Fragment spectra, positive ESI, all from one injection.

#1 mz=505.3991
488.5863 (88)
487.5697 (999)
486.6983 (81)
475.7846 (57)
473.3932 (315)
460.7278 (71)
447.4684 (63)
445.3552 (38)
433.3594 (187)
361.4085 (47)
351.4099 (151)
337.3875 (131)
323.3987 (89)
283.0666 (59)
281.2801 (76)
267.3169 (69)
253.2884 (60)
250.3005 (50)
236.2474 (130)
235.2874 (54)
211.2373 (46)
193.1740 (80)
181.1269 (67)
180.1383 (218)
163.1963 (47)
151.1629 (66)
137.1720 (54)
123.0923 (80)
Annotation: Ion formula probably C30H53N2O4+. A better scan would help confirm this. RT = 66.7 min

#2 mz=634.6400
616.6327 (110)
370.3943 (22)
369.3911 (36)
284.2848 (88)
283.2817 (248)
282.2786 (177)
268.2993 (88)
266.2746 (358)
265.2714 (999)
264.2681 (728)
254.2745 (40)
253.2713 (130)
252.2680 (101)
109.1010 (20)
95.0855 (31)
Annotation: Ion formula probably C42H82NO2+. The selected precursor is its M+2 isotope peak. RT = 65.8 min

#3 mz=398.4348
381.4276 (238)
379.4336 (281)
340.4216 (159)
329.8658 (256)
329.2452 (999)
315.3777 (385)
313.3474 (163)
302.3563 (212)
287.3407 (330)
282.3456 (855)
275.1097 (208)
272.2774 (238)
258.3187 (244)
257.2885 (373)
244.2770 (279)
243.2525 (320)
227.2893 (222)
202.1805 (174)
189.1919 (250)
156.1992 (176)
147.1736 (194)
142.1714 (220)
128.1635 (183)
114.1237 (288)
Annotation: Ion formula probably C26H56NO+. A better scan would help confirm this. RT = 66.3 min

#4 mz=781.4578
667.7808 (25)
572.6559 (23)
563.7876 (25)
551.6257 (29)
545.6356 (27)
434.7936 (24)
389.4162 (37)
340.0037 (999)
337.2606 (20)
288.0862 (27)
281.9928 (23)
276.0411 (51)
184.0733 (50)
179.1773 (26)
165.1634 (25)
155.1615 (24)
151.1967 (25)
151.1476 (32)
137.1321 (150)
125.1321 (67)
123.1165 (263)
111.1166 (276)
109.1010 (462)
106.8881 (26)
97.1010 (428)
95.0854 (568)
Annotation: Low-mass fragments fit 137.1321 C10H17+, 125.1321 C9H17+, 123.1165 C9H15+, 111.1166 C8H15+, 109.1010 C8H13+, 97.1010 C7H13+, 95.0854 C7H11+. RT = 66.0 min

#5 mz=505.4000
379.3896 (68) C26H51O+
335.3401 (113) C22H43N2+
295.2976 (77) C20H39O+
292.2999 (151) C20H38N+
264.2672 (295) C18H34N+
253.2516 (101) C17H33O+
239.2366 (68) C16H31O+
236.2363 (387) C16H30N+
193.1946 (109) C14H25+
179.1795 (102) C13H23+
169.1580 (143) C11H21O+
165.1629 (291) C12H21+
151.1475 (478) C11H19+
141.1267 (130) C9H17O+
137.1320 (414) C10H17+
135.1162 (68) C10H15+
127.1111 (106) C8H15O+
125.1320 (194) C9H17+
124.1115 (80) C8H14N+
123.1165 (888) C9H15+
121.1005 (127) C9H13+
111.1165 (475) C8H15+
109.1009 (999) C8H13+
108.0441 (133) C6H6NO+
99.0802 (187) C6H11O+
97.1010 (449) C7H13+
96.0807 (83) C6H10N+
95.0853 (617) C7H11+
Annotation: Ion formula probably C30H53N2O4+. A better scan would help confirm this. (p = 0.68). RT = 65.7 min

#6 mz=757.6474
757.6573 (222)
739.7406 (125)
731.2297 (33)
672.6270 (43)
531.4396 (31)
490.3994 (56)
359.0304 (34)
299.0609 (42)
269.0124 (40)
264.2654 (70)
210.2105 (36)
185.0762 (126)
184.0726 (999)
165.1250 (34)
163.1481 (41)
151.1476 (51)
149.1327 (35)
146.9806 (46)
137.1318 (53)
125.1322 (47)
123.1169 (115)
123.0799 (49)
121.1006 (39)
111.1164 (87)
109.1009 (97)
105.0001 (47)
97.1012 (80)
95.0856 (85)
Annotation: Low-mass fragments fit 151.1476 C11H19+, 123.1169 C9H15+, 111.1164 C8H15+, 109.1009 C8H13+, 97.1012 C7H13+, 95.0856 C7H11+. RT = 66.1 min

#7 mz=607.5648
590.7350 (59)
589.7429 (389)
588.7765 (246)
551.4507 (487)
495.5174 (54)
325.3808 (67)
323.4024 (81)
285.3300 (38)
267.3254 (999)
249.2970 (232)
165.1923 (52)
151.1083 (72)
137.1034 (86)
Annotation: Ion formula probably C39H75O4+. A better scan would help confirm this. RT = 65.4 min

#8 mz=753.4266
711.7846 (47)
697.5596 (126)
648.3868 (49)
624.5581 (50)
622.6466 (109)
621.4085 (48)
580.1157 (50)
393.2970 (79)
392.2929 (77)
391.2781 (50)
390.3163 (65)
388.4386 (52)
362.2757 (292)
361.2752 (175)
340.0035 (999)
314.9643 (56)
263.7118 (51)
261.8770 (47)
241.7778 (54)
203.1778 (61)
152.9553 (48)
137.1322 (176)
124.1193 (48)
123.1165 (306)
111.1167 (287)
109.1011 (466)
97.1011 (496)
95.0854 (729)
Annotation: Low-mass fragments fit 137.1322 C10H17+, 123.1165 C9H15+, 111.1167 C8H15+, 109.1011 C8H13+, 97.1011 C7H13+, 95.0854 C7H11+. RT = 65.5 min

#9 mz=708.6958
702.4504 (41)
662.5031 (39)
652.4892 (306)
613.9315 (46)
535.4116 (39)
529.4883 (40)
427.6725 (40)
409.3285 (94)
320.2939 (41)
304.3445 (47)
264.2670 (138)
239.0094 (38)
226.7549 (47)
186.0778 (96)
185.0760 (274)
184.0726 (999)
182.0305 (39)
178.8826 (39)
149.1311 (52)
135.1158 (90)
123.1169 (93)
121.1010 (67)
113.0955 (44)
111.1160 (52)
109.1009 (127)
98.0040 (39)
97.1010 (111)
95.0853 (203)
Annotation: Low-mass fragments fit 123.1169 C9H15+, 121.1010 C9H13+, 111.1160 C8H15+, 109.1009 C8H13+, 97.1010 C7H13+, 95.0853 C7H11+. RT = 65.8 min

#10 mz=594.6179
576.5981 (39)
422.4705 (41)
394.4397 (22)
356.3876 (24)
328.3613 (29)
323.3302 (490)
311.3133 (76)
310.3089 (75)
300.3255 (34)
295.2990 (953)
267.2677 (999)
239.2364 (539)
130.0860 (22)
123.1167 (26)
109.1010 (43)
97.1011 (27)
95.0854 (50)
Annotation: Formula candidates: C39H80NO2+ 0.55. Assuming C39H80NO2+: assigned ions: 422.4705 C29H60N+, 323.3302 C22H43O+, 310.3089 C20H40NO+, 295.2990 C20H39O+, 267.2677 C18H35O+, 239.2364 C16H31O+, 109.1010 C8H13+, 95.0854 C7H11+. RT = 65.9 min

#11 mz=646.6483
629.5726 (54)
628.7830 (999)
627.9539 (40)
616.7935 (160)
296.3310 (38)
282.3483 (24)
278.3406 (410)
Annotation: The ion is C43H84NO2+. A better scan would help confirm this. Some main peaks are unassigned, so the spectrum may be mixed. RT = 66.4 min

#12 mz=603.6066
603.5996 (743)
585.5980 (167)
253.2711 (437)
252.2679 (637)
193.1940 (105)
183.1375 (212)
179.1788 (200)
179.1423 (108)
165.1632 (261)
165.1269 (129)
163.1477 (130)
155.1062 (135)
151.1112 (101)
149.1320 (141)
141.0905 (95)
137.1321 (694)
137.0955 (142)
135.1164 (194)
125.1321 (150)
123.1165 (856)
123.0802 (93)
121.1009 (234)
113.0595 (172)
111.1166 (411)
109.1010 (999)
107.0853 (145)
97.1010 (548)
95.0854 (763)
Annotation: Formula candidates: C41H79O2+ 0.89. Assuming C41H79O2+: fragments: 585.5980 C41H77O+, 193.1940 C14H25+, 183.1375 C11H19O2+, 179.1788 C13H23+, 179.1423 C12H19O+, 165.1632 C12H21+, 165.1269 C11H17O+, 163.1477 C12H19+, 155.1062 C9H15O2+, 151.1112 C10H15O+, 149.1320 C11H17+, 141.0905 C8H13O2+, 137.1321 C10H17+, 137.0955 C9H13O+, 135.1164 C10H15+, 125.1321 C9H17+, 123.1165 C9H15+, 123.0802 C8H11O+, 121.1009 C9H13+, 113.0595 C6H9O2+, 111.1166 C8H15+, 109.1010 C8H13+, 107.0853 C8H11+, 97.1010 C7H13+, 95.0854 C7H11+. Precursor loses H2O to 585.5980. RT = 65.7 min

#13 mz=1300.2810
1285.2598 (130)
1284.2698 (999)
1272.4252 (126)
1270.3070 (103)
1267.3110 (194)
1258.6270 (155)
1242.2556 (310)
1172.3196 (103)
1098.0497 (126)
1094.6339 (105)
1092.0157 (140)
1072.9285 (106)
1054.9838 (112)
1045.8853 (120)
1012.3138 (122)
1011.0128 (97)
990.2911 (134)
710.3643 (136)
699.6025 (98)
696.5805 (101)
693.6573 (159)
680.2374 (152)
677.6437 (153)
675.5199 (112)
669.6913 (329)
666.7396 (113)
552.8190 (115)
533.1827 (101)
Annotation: Ion formula probably C84H167N2O6+. Another ion of the same compound would help confirm this. Some main peaks are unassigned, so the spectrum may be mixed. RT = 65.9 min

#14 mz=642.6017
642.6043 (835) C39H80NO5+ precursor
608.6635 (33)
607.5623 (32)
586.4450 (81)
525.5806 (62)
511.5622 (999)
510.5606 (185) C34H72NO+
497.5478 (162)
442.4475 (33)
441.4427 (33)
428.4362 (71)
427.4319 (125)
385.3864 (38)
372.3738 (93)
371.3706 (166)
370.3652 (81) C23H48NO2+
292.2991 (873) C20H38N+
264.2678 (673) C18H34N+
262.2515 (29)
220.1337 (31)
204.1017 (99)
146.1536 (83) C8H20NO+
133.1413 (44)
132.1377 (204) C7H18NO+
123.1174 (39)
109.1012 (27)
97.1010 (28)
95.0854 (43) C7H11+
Annotation: Ion formula probably C39H80NO5+. (p = 0.73). RT = 65.4 min

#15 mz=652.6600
634.6477 (843) C42H84NO2+
633.6707 (55)
616.6362 (115) C42H82NO+
606.6532 (53) C41H84NO+
368.3883 (292) C24H50NO+
356.3877 (32)
352.3930 (35)
328.3566 (29)
324.3618 (32)
302.3048 (465) C18H40NO2+
284.2943 (999) C18H38NO+
266.2838 (434) C18H36N+
254.2836 (40)
123.1168 (27)
111.1168 (21)
109.1011 (40)
97.1012 (33)
95.0855 (57) C7H11+
Annotation: A weak lead: Cer 42:0;O2, C42H85NO3, [M+H]+. (p = 0.52). RT = 66.8 min

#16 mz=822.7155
660.6636 (34)
644.6692 (62) C44H86NO+
642.6530 (27)
396.4191 (28)
310.3098 (43) C20H40NO+
292.2993 (387) C20H38N+
282.2787 (117) C18H36NO+
280.2992 (47) C19H38N+
265.2717 (28)
264.2681 (999) C18H34N+
252.2681 (125) C17H34N+
184.0729 (110)
Annotation: A weak lead: HexCer 44:1;O2, C50H97NO8, [M+H-H2O]+. (p = 0.51). RT = 65.5 min

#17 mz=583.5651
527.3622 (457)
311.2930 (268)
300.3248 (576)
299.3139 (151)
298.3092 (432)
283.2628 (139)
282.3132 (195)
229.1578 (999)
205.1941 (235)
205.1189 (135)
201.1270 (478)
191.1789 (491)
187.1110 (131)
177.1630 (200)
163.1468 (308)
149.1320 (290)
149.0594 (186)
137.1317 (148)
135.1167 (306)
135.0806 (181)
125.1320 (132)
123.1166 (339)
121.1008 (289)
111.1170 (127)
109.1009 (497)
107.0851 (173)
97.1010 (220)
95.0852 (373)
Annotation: Low-mass fragments fit 149.1320 C11H17+, 135.1167 C10H15+, 125.1320 C9H17+, 123.1166 C9H15+, 121.1008 C9H13+, 111.1170 C8H15+, 109.1009 C8H13+, 107.0851 C8H11+, 97.1010 C7H13+, 95.0852 C7H11+. RT = 65.5 min

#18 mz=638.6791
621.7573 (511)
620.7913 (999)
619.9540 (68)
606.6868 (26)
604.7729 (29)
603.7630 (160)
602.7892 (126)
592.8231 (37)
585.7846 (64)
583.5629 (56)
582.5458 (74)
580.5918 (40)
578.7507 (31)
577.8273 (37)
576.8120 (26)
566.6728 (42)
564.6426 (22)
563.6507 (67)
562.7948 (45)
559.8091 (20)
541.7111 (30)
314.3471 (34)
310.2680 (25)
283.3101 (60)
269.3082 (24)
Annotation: Ion formula probably C42H88NO2+. A better scan would help confirm this. RT = 66.9 min

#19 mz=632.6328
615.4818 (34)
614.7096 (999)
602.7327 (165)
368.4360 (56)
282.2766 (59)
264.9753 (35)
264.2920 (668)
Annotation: Reads as inorganic or metal-containing ion. (p = 0.80). RT = 65.7 min

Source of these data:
Organism: Homo sapiens
Instrument: LTQ Orbitrap Velos
Preparation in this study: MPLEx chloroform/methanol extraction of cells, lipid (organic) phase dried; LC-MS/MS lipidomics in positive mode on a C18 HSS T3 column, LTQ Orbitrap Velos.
Sample: method: lipidomics LC-MS/MS, HSST3 column, positive mode; material: primary lung fibroblasts; treatment: icMERS-CoV infection; time: 48 h
Data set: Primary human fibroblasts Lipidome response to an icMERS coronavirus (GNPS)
